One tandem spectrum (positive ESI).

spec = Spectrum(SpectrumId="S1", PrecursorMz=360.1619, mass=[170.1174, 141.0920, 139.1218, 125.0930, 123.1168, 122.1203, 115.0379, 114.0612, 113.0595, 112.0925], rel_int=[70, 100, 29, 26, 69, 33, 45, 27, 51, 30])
Small ions: 123.1168 C9H15+. Retention 20.3 min.

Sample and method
Sample origin: Aspergillus sydowii
MS platform: TripleTOF 5600
This injection: material: culture supernatant; strain: EXF-12860; time: 4 days; method: TripleTOF 5600+ positive, Phenyl-Hexyl nanoLC; treatment: 5.13 M NaCl
Data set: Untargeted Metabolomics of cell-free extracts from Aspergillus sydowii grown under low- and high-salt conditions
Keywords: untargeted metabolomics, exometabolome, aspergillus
